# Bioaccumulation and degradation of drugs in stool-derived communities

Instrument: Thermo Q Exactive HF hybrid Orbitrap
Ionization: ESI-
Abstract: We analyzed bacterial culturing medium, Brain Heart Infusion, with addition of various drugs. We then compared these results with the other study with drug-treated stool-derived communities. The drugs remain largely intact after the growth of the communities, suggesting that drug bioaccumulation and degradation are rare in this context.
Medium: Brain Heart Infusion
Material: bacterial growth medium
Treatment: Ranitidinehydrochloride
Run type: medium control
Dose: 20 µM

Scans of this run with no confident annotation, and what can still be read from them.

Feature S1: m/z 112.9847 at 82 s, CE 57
above 30% of base peak at m/z 68.9948 [CF3-].
ID: [M-H]- of C2HF3O2, probably Trifluoroacetic acid, O=C(O)C(F)(F)F. Class: Carboxylic acids and derivatives. A better scan would help confirm this. Estimated probability 0.77.
Structure candidates for C2HF3O2 [M-H]-, most likely first: Trifluoroacetic acid, O=C(O)C(F)(F)F: 0.77; other: 0.23

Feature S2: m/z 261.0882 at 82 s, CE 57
above 30% of base peak at m/z 261.0881 [C13H13N2O4- precursor],146.0604 [C9H8NO-],70.0289 [C3H4NO-],217.0979 [C12H13N2O2-].
10-30% at m/z 98.0237 [C4H4NO2-].
below 10% at m/z 126.0429,124.0270,125.0348 [C5H5N2O2-],111.0193 [C4H3N2O2-].
ID: [M-H]- of C13H14N2O4; a weak lead is O=C(O)CC1NC(=O)C(Cc2ccccc2)NC1=O or something close to it. Class: Carboxylic acids and derivatives. Estimated probability 0.67.
Structure candidates for C13H14N2O4 [M-H]-, most likely first: O=C(O)CC1NC(=O)C(Cc2ccccc2)NC1=O: 0.67; 6-amino-3-benzyl-1,4-oxazocane-2,5,8-trione, NC1CC(=O)OC(=O)C(Cc2ccccc2)NC1=O: 0.05; other: 0.28

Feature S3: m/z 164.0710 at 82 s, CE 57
above 30% of base peak at m/z 147.0444 [C9H7O2-],164.0712 [C9H10NO2- precursor],72.0078 [C2H2NO2-].
below 10% at m/z 151.7270.
ID: [M-H]- of C9H11NO2: Phenylalanine, NC(Cc1ccccc1)C(=O)O. Class: Carboxylic acids and derivatives. Estimated probability 0.97.
Structure candidates for C9H11NO2 [M-H]-, most likely first: Phenylalanine, NC(Cc1ccccc1)C(=O)O: 0.97; other: 0.03

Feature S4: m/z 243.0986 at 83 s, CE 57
above 30% of base peak at m/z 199.1085 [C9H15N2O3-],128.0708 [C6H10NO2-],156.1017 [C8H14NO2-].
10-30% at m/z 243.0988 [C10H15N2O5- precursor].
ID: Best ion formula, uncertain: C10H15N2O5-. Class: Carboxylic acids and derivatives. Estimated probability 0.74.

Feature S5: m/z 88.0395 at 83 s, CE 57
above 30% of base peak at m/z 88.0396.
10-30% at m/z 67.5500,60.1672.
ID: Best ion formula, uncertain: C3H6NO2-. May be an in-source fragment.

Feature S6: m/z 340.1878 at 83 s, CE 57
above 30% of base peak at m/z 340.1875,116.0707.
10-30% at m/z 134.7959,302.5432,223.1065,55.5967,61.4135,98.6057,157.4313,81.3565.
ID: Composition C16H26N3O5-; not identified further. A better scan would help confirm this.

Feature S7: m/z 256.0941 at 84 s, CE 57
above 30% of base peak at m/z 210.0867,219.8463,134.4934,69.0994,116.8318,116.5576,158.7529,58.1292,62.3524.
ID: Best ion formula, uncertain: C10H14N3O5-. Some main peaks are unassigned, so the spectrum may be mixed.

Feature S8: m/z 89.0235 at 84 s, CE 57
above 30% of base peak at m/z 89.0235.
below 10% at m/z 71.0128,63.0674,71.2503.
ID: Composition C3H5O3-; not identified further. A better scan would help confirm this.

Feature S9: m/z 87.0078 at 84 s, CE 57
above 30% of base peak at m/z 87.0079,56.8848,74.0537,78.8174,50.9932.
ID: Composition C3H3O3-; not identified further. May be an in-source fragment. Some main peaks are unassigned, so the spectrum may be mixed.

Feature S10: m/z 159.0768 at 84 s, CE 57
above 30% of base peak at m/z 116.0708 [C5H10NO2-].
below 10% at m/z 115.0195.
ID: [M-H]- of C6H12N2O3; best candidate, uncertain: N-carbamoyl-valine, CC(C)C(NC(N)=O)C(=O)O. Estimated probability 0.62.
Structure candidates for C6H12N2O3 [M-H]-, most likely first: N-carbamoyl-valine, CC(C)C(NC(N)=O)C(=O)O: 0.62; other: 0.38

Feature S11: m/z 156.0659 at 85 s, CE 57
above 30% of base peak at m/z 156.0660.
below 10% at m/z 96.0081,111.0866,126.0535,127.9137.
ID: Best ion formula, uncertain: C7H10NO3-.

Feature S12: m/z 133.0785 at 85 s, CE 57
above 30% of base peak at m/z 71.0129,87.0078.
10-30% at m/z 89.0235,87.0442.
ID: Not annotated. The spectrum may be mixed.

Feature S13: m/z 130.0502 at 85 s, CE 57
above 30% of base peak at m/z 88.0395 [C3H6NO2-].
below 10% at m/z 130.0497 [C5H8NO3- precursor],71.4667.
ID: Composition C5H8NO3-; not identified further. A better scan would help confirm this. Estimated probability 0.98.
Structure candidates for C5H9NO3 [M-H]-, most likely first: N-acetylalanine, CC(=O)NC(C)C(=O)O: 0.27; N-Acetyl-beta-alanine, CC(=O)NCCC(=O)O: 0.05; other: 0.68

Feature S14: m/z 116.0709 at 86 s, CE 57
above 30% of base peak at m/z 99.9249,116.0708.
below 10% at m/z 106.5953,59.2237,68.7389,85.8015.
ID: Composition C5H10NO2-; not identified further. A better scan would help confirm this.

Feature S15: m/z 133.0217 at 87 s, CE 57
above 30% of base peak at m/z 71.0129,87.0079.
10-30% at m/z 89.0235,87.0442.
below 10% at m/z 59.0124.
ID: Not annotated. The spectrum may be mixed.

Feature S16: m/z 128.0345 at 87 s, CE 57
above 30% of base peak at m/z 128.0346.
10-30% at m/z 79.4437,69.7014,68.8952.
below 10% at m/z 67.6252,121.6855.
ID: Composition C5H6NO3-; not identified further. A better scan would help confirm this.
